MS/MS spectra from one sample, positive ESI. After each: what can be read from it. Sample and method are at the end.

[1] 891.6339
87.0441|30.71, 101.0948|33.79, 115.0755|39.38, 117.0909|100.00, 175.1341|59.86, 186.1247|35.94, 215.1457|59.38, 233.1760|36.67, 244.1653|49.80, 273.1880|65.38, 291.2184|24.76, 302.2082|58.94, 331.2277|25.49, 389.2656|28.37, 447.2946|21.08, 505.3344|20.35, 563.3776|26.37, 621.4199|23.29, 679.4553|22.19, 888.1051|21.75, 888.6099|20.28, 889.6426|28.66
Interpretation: By mass alone: 115.0755 C6H11O2+, 87.0441 C4H7O2+. RT 559 s.

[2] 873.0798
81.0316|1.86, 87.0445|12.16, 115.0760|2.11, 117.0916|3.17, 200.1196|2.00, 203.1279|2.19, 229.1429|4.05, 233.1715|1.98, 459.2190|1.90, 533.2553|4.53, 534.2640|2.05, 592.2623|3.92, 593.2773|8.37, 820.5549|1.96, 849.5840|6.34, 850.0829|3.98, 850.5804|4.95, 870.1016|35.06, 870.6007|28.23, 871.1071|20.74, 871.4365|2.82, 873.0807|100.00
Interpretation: By mass alone: 117.0916 C6H13O2+, 115.0760 C6H11O2+, 87.0445 C4H7O2+. RT 560 s.

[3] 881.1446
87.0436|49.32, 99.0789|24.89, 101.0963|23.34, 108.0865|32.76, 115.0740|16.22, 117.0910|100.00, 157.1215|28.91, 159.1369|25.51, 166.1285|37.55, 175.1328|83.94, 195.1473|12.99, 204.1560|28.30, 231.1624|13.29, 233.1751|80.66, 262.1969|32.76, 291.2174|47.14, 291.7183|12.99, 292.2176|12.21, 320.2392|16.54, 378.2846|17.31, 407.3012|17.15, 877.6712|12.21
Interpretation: By mass alone: 117.0910 C6H13O2+, 101.0963 C6H13O+, 87.0436 C4H7O2+. RT 561 s.

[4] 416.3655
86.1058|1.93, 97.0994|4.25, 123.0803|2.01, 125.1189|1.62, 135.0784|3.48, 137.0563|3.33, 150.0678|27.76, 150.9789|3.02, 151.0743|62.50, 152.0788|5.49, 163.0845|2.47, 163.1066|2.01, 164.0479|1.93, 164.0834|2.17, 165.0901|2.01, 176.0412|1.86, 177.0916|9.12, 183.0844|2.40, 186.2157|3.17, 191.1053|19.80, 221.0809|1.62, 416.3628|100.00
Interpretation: Candidate ion formulas, none certain: C24H51NO2P+, score 0.10. RT 563 s.

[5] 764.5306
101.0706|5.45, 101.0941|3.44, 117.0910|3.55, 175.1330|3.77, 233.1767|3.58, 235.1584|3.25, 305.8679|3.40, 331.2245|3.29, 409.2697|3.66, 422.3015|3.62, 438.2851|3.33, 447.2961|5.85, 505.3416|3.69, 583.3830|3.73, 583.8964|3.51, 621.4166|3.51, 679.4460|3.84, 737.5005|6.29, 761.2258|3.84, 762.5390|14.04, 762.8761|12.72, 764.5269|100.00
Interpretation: By mass alone: 117.0910 C6H13O2+, 101.0706 C4H9N2O+. RT 564 s.

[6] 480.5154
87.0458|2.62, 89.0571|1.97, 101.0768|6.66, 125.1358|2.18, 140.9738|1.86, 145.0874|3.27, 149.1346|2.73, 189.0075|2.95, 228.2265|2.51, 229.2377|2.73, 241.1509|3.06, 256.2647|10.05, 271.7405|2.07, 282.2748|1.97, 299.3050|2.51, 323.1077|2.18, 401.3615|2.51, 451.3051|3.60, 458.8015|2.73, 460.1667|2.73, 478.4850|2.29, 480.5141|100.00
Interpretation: Best ion formula, uncertain: C32H66NO+. A better scan would help confirm this. RT 564 s.

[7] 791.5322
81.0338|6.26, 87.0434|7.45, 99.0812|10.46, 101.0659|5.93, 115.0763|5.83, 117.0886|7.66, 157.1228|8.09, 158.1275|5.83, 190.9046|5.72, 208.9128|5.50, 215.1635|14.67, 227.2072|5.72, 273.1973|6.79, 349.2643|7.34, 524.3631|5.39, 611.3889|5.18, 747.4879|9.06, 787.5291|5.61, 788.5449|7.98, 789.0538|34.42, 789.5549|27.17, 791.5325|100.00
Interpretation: By mass alone: 157.1228 C9H17O2+, 99.0812 C6H11O+, 87.0434 C4H7O2+, 81.0338 C5H5O+. RT 565 s.

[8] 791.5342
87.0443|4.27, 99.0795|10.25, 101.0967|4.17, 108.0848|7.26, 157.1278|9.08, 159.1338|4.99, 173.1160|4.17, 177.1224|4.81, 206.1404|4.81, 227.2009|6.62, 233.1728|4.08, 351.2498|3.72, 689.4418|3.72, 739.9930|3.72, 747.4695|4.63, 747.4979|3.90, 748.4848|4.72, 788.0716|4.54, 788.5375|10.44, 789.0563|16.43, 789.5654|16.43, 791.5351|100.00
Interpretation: By mass alone: 101.0967 C6H13O+, 87.0443 C4H7O2+. RT 566 s.

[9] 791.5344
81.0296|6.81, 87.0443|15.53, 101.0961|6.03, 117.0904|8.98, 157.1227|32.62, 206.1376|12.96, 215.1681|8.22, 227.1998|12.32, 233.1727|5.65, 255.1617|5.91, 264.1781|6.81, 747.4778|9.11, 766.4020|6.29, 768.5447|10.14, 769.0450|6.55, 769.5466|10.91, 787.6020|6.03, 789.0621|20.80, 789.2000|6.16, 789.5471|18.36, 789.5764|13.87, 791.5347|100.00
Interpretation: By mass alone: 157.1227 C9H17O2+, 101.0961 C6H13O+, 87.0443 C4H7O2+. RT 567 s.

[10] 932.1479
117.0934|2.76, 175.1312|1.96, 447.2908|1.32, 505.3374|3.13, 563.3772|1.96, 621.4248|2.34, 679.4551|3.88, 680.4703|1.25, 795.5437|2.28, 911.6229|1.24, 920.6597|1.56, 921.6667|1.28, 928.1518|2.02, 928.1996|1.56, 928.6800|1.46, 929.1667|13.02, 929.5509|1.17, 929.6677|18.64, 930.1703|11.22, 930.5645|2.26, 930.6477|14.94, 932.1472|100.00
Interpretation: No confident match or formula. RT 570 s.

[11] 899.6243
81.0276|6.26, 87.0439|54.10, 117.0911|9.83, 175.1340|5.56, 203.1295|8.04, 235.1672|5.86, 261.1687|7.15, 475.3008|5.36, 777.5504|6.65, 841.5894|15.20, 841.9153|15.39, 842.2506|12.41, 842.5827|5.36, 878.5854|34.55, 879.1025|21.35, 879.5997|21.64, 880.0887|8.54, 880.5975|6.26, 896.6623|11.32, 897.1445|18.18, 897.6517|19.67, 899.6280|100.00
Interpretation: By mass alone: 117.0911 C6H13O2+, 87.0439 C4H7O2+. RT 572 s.

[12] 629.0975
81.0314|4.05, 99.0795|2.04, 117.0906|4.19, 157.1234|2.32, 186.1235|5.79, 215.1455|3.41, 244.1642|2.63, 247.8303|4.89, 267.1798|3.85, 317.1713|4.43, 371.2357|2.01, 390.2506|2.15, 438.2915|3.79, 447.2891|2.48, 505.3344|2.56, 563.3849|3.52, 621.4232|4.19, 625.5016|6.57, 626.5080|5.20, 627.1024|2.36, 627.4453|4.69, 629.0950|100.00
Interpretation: Likely inorganic or metal-containing ion. A better scan would help confirm this. RT 573 s.

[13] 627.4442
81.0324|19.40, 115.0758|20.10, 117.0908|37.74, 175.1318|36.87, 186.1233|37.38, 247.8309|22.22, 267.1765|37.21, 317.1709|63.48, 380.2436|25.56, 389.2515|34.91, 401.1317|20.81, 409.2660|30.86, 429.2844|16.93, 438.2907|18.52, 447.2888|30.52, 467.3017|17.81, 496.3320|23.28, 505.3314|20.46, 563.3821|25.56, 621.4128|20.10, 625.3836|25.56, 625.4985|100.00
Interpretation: By mass alone: 115.0758 C6H11O2+. RT 574 s.

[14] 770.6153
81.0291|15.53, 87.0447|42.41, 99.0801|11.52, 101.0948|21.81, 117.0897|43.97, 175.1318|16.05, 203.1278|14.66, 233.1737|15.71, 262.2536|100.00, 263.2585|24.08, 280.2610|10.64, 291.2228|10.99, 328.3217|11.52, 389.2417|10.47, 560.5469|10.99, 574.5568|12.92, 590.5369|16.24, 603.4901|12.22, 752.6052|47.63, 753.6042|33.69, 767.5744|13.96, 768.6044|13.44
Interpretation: Likely formula C44H83NO9 ([M+H]+, ion C44H84NO9+). RT 575 s.
Peak assignments: 87.0447 C4H7O2+; 99.0801 C6H11O+; 175.1318 C9H19O3+; 203.1278 C10H19O4+; 233.1737 C12H25O4+; 262.2536 C18H32N+; 328.3217 C20H42NO2+; 574.5568 C38H72NO2+; 590.5369 C34H72NO6+; 752.6052 C44H82NO8+ (loss of H2O)

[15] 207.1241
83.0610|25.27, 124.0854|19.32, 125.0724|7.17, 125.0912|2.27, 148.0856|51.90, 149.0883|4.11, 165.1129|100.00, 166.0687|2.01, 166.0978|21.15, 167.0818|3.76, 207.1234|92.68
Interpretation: Likely formula C10H14N4O ([M+H]+, ion C10H15N4O+). A better scan would help confirm this. RT 575 s.
Peak assignments: 83.0610 C4H7N2+; 165.1129 C8H13N4+ (loss of C2H2O); 166.0978 C8H12N3O+ (loss of C2H3N); 207.1234 C10H15N4O+ (precursor)

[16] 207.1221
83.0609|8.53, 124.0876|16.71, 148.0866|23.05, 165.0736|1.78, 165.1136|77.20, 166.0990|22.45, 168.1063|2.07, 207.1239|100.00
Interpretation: Likely formula C10H14N4O ([M+H]+, ion C10H15N4O+). RT 576 s.
Peak assignments: 83.0609 C4H7N2+; 124.0876 C6H10N3+ (loss of C4H5NO); 148.0866 C8H10N3+ (loss of C2H5NO); 165.1136 C8H13N4+ (loss of C2H2O); 207.1239 C10H15N4O+ (precursor)

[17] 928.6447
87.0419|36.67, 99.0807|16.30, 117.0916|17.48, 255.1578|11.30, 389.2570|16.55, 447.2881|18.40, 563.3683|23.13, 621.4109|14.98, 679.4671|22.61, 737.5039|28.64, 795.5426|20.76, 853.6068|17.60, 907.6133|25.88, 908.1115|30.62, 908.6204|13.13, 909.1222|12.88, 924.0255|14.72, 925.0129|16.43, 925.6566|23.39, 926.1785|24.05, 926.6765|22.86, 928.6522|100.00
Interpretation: By mass alone: 117.0916 C6H13O2+, 99.0807 C6H11O+. RT 578 s.

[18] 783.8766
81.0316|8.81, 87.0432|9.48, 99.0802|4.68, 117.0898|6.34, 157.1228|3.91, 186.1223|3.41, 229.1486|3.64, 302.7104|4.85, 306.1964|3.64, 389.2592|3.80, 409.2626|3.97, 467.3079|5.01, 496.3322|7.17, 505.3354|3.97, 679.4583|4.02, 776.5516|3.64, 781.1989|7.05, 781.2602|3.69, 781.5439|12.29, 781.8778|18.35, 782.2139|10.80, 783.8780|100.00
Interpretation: By mass alone: 157.1228 C9H17O2+, 87.0432 C4H7O2+. RT 580 s.

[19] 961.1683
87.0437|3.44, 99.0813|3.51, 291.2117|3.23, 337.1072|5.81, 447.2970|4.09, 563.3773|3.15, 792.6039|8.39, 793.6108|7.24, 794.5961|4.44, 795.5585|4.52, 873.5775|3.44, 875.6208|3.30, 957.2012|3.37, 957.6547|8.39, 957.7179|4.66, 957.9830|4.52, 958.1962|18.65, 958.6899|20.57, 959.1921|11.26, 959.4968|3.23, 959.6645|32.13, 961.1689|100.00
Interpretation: By mass alone: 87.0437 C4H7O2+. RT 580 s.

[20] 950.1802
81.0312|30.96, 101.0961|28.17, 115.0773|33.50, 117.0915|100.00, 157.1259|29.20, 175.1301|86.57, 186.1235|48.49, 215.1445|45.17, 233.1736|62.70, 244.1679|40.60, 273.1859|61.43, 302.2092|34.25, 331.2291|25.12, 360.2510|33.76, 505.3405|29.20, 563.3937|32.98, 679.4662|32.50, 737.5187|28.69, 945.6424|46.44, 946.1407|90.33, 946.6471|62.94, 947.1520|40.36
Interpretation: By mass alone: 117.0915 C6H13O2+, 101.0961 C6H13O+. RT 584 s.

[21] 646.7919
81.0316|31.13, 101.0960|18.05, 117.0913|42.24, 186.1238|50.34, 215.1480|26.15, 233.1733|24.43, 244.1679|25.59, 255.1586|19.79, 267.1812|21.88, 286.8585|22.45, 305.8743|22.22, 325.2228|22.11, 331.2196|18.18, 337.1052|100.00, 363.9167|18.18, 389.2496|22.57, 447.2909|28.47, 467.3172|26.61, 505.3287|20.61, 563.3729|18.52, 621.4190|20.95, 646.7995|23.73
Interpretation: By mass alone: 117.0913 C6H13O2+. RT 584 s.

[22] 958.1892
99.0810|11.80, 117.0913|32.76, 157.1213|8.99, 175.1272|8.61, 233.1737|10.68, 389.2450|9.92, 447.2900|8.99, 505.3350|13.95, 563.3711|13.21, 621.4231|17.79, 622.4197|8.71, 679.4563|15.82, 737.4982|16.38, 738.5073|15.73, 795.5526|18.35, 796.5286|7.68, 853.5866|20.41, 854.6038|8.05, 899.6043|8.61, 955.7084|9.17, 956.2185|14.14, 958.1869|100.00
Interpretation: By mass alone: 117.0913 C6H13O2+, 99.0810 C6H11O+. RT 585 s.

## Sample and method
Sample origin: Homo sapiens
Instrument: maXis
Material: feces
Study: Danone fermentation study
